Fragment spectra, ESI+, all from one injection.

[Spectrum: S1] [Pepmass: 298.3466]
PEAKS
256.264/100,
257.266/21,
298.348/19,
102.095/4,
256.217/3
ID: Ion formula probably C20H44N+. Some main peaks are unassigned, so the spectrum may be mixed. RT 8.3 min.

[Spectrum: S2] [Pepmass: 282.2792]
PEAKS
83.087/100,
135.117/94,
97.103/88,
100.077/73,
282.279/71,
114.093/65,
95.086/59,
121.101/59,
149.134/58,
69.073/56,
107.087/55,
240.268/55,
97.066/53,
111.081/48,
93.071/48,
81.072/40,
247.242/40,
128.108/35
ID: Ion formula C18H36NO+; adduct and structure open. A better scan would help confirm this. (p = 0.98). RT 8.5 min.
Fragment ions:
  282.279 C18H36NO+ precursor
  149.134 C11H17+
  135.117 C10H15+
  128.108 C7H14NO+
  121.101 C9H13+
  114.093 C6H12NO+
  111.081 C7H11O+
  107.087 C8H11+
  100.077 C5H10NO+
  95.086 C7H11+
  93.071 C7H9+

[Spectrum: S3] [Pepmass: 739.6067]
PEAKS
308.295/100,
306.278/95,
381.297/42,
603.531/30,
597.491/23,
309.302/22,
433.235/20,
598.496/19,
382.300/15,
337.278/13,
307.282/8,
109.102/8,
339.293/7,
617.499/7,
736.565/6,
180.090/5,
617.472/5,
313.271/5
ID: Ion formula C42H84NaO8+; adduct and structure open. A better scan would help confirm this. Some main peaks are unassigned, so the spectrum may be mixed. RT 9.1 min.

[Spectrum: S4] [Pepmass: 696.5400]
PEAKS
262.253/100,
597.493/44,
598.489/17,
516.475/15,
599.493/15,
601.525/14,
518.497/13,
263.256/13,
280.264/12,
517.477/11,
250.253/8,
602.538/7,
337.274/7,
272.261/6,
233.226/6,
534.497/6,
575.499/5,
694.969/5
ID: Ion formula C40H74NO8+; adduct and structure open. RT 10.0 min.

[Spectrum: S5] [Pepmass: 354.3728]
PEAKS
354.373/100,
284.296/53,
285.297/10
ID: Ion C23H48NO+, likely [M+H]+ of C23H47NO; structure open. A better scan would help confirm this. (p = 0.92). RT 10.1 min.
Ranked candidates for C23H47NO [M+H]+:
  amylamine-C18:0, CCCCCCCCCCCCCCCCCC(=O)NCCCCC 0.27
  N-(3-methylbutyl)octadecanamide, CCCCCCCCCCCCCCCCCC(=O)NCCC(C)C 0.12
  CCCCCNC(=O)CCCCCCCCCCCCCCC(C)C (in silico) 0.04
  CCCCCCCCCCCCCCCCCC(=O)NCC(C)CC (in silico) 0.04
  not listed 0.53
Fragment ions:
  354.373 C23H48NO+ precursor
  284.296 C18H38NO+ (loss of C5H10)

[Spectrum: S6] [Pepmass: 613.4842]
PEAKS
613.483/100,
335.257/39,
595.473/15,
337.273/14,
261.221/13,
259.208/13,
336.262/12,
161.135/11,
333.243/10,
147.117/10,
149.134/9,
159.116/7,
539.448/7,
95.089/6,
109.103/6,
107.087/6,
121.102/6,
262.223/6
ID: Fragments with one fitting formula: 149.134 C11H17+, 121.102 C9H13+, 107.087 C8H11+. Formula: undetermined. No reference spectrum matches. RT 10.1 min.

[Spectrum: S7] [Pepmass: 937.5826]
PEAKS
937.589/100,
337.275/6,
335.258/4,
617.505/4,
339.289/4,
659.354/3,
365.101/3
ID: Ion formula probably C51H86O13P+. (p = 0.53). RT 10.3 min.
Fragment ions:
  937.589 C51H86O13P+ precursor
  365.101 C14H22O9P+
  337.275 C21H37O3+
  335.258 C21H35O3+

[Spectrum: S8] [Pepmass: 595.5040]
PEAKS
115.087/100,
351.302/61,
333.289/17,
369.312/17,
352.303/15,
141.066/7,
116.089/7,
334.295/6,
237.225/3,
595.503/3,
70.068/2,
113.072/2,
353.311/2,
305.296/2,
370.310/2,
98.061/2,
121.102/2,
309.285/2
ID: Ion C35H67N2O5+, likely [M+H]+ of C35H66N2O5; structure open. Likely class: Carboxylic acids and derivatives. (p = 0.83). RT 10.5 min.
Ranked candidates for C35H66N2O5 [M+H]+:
  CCCCC=CCCCCCCCC(=O)OC(CCCCCCCC)CCCCCCC(=O)NC(CCCN)C(=O)O 0.27
  CCCCCCCCCCCCCC(CC(=O)NC1CCCNC1=O)OC(=O)CC(O)CCCCCCCCCCC (in silico) 0.05
  CCCCC=CCCCCCCCC(=O)OC(CCCCCCCCCCCCC)CC(=O)NC(CCCN)C(=O)O (in silico) 0.04
  not listed 0.64
Fragment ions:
  595.503 C35H67N2O5+ precursor
  369.312 C21H41N2O3+
  351.302 C21H39N2O2+
  141.066 C6H9N2O2+
  115.087 C5H11N2O+

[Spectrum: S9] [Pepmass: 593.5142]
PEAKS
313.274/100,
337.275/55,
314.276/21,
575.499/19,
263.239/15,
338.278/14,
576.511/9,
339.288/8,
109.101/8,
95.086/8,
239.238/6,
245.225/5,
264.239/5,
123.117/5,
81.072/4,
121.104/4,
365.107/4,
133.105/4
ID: Ion formula probably C37H69O5+. RT 10.6 min.
Fragment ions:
  337.275 C21H37O3+
  313.274 C19H37O3+
  263.239 C18H31O+
  239.238 C16H31O+
  123.117 C9H15+
  109.101 C8H13+
  95.086 C7H11+

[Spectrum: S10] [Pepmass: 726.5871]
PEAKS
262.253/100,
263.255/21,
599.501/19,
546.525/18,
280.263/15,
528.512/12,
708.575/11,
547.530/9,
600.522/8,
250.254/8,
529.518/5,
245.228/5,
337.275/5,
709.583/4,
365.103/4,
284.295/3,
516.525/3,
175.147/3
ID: Ion formula C42H80NO8+; adduct and structure open. RT 10.7 min.

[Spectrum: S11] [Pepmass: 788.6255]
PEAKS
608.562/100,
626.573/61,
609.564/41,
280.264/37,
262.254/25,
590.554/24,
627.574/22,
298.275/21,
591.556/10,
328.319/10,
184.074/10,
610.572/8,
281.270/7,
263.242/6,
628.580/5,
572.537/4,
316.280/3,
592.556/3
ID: A weak lead: HexCer 38:1;O4, C44H85NO10, [M+H]+. (p = 0.63). RT 10.7 min.
Fragment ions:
  626.573 C38H76NO5+
  608.562 C38H74NO4+
  590.554 C38H72NO3+
  298.275 C18H36NO2+
  280.264 C18H34NO+
  262.254 C18H32N+

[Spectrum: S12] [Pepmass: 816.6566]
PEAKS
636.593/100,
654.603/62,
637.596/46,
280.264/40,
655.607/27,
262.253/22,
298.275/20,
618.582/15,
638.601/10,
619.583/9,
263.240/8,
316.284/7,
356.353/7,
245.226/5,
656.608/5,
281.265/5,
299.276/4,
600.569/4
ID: A weak lead: HexCer 40:1;O4, C46H89NO10, [M+H]+. (p = 0.67). RT 11.3 min.
Fragment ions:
  654.603 C40H80NO5+
  636.593 C40H78NO4+
  619.583 C44H75O+
  356.353 C22H46NO2+
  299.276 C22H35+
  298.275 C18H36NO2+
  280.264 C18H34NO+
  262.253 C18H32N+

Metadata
Source given for the study: food fermentation metagenome
MS platform: maXis
Preparation in this study: Standard ethanol extraction; C18 reversed-phase UHPLC, Bruker maXis Impact, positive polarity data-dependent LC-MS/MS.
Material: Chocolate_sweet_or_dark
Method: maXis Impact, C18 RP-UHPLC, positive mode LC-MS/MS
Food description: chocolate, 72%
Extract: ethanol
Dataset: GFOP - Food - Plate4 fermented
MassIVE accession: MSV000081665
